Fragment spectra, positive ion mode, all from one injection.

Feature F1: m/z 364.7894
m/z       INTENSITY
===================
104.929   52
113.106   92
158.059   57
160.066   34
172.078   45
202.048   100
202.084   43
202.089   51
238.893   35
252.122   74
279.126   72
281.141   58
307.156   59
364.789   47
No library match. No confident formula. The spectrum may be mixed. It comes off at 14.5 min. Energy setting: 15.

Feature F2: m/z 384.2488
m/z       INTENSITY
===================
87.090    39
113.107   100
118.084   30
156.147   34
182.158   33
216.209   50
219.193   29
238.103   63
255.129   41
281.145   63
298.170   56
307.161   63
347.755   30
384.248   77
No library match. No confident formula. It comes off at 13.7 min. Energy setting: 15.

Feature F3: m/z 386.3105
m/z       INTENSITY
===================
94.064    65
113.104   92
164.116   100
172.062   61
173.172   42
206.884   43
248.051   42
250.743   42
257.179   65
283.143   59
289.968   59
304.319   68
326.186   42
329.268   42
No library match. No confident formula. The spectrum may be mixed. It comes off at 13.5 min. Energy setting: 15.

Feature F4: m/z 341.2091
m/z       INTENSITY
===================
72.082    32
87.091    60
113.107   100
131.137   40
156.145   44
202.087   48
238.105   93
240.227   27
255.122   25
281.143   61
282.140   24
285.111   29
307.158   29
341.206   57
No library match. No confident formula. It comes off at 14.0 min. Energy setting: 15.

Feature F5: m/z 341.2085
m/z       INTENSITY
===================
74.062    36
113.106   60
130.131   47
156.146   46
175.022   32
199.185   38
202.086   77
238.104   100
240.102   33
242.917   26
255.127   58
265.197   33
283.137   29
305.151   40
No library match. Candidate ion formulas, none certain: C17H29N2O5+ (score 0.20, explains 37%). It comes off at 14.5 min. Energy setting: 15.

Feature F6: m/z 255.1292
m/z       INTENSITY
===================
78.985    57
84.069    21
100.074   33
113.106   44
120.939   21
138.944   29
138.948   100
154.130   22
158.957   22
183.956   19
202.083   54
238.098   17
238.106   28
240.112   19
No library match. No confident formula. It comes off at 13.2 min. Energy setting: 15.

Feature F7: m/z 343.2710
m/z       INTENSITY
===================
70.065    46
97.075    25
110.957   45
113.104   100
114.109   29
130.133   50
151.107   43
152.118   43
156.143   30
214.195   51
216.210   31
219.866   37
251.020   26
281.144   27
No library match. No confident formula. The spectrum may be mixed. It comes off at 13.3 min. Energy setting: 15.

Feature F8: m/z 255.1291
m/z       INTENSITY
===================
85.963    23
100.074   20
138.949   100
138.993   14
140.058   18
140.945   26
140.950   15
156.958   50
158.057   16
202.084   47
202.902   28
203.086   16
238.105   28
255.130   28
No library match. No confident formula. It comes off at 13.8 min. Energy setting: 15.

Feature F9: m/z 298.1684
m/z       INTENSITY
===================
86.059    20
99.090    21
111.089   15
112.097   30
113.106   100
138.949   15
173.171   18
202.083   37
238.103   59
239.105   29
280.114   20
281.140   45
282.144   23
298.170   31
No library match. No confident formula. Losses from the precursor: NH3 to 281.140. It comes off at 14.5 min. Energy setting: 15.

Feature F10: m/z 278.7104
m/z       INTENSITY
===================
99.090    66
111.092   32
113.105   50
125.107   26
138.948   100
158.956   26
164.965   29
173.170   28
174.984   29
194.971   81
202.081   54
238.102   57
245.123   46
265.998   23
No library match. No confident formula. It comes off at 14.4 min. Energy setting: 15.

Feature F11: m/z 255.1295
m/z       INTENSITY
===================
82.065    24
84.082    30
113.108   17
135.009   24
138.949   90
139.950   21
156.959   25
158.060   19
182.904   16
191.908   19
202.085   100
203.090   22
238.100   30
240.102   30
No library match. No confident formula. Losses from the precursor: NH3 to 238.100. It comes off at 14.3 min. Energy setting: 15.

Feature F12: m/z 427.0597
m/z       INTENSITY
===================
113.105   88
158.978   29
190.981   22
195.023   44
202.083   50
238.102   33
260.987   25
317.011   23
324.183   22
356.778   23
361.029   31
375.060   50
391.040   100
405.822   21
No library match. No confident formula. Losses from the precursor: 2 H2O to 391.040. It comes off at 14.3 min. Energy setting: 15.

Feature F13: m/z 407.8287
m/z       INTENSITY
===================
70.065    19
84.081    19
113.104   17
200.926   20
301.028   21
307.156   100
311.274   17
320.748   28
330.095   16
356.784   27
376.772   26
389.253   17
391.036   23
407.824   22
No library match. No confident formula. The spectrum may be mixed. It comes off at 13.1 min. Energy setting: 15.

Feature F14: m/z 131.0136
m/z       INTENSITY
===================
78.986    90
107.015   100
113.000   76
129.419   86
Tentative composition C8H3O2+. Another ion of the same compound would help confirm this. Some main peaks are unassigned, so the spectrum may be mixed. It comes off at 13.2 min. Energy setting: 15.

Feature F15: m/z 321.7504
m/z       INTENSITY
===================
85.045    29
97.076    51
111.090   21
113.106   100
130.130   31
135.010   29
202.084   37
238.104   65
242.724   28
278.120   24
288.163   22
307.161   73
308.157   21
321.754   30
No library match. No confident formula. The spectrum may be mixed. It comes off at 13.2 min. Energy setting: 15.

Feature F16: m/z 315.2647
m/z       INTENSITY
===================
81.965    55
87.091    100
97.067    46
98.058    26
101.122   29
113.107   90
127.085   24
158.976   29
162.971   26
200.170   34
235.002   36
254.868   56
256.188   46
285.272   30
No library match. No confident formula. Losses from the precursor: C3H9N to 256.188. The spectrum may be mixed. It comes off at 13.3 min. Energy setting: 15.

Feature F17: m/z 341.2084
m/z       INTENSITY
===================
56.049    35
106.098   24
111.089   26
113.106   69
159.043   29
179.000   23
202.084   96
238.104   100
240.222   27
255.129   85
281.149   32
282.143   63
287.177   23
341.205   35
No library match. No confident formula. Losses from the precursor: 3 H2O to 287.177. It comes off at 13.1 min. Energy setting: 15.

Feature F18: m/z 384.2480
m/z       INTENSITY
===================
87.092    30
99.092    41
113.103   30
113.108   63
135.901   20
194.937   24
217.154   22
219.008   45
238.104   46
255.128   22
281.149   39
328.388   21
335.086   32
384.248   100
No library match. No confident formula. It comes off at 14.4 min. Energy setting: 15.

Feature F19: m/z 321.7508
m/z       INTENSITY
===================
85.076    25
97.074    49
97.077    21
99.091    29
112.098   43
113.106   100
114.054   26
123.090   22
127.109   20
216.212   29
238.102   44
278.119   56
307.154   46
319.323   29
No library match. No confident formula. The spectrum may be mixed. It comes off at 13.7 min. Energy setting: 15.

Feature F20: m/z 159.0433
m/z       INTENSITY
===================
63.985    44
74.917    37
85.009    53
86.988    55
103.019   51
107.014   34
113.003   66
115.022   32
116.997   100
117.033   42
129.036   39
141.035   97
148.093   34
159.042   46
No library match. No confident formula. Losses from the precursor: C2H2O to 117.033, C3H6 to 116.997, C2H6O to 113.003. It comes off at 13.5 min. Energy setting: 15.

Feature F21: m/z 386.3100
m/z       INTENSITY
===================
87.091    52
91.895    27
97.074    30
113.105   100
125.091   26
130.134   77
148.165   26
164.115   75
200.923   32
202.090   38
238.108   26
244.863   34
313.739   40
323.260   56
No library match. No confident formula. The spectrum may be mixed. It comes off at 14.5 min. Energy setting: 15.

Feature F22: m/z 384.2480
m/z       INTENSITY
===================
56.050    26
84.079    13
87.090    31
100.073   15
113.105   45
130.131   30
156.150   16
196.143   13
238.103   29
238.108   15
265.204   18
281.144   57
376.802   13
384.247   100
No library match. No confident formula. It comes off at 13.0 min. Energy setting: 15.

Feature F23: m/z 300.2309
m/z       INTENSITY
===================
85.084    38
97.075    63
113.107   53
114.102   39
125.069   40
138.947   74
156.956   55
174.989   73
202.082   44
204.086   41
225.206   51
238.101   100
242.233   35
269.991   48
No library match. No confident formula. The spectrum may be mixed. It comes off at 14.0 min. Energy setting: 15.

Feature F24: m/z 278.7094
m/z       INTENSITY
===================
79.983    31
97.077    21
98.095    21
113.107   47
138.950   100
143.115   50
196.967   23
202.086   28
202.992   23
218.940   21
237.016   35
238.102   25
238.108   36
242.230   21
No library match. No confident formula. The spectrum may be mixed. It comes off at 14.1 min. Energy setting: 15.

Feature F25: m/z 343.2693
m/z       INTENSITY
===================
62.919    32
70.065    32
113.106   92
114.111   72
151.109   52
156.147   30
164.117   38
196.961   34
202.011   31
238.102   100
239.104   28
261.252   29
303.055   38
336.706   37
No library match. No confident formula. The spectrum may be mixed. It comes off at 14.1 min. Energy setting: 15.

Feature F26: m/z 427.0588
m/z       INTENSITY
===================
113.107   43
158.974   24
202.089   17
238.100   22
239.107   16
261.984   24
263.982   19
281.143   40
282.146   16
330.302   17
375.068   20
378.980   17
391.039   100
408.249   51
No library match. No confident formula. Losses from the precursor: 2 H2O to 391.039. The spectrum may be mixed. It comes off at 13.8 min. Energy setting: 15.

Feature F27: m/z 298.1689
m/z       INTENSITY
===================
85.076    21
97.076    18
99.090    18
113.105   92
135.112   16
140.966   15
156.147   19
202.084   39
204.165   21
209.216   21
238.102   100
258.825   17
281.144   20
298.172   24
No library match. No confident formula. Losses from the precursor: NH3 to 281.144. It comes off at 13.7 min. Energy setting: 15.

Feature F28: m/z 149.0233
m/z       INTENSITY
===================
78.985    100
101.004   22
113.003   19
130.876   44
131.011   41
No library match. No confident formula. Losses from the precursor: H2O to 131.011, 2 H2O to 113.003. It comes off at 13.6 min. Energy setting: 15.

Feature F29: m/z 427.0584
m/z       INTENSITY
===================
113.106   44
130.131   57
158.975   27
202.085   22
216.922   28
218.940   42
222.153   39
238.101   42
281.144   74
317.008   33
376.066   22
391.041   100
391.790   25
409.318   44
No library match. No confident formula. The spectrum may be mixed. It comes off at 13.2 min. Energy setting: 15.

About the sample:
Acquired on: Waters SYNAPT G2-S
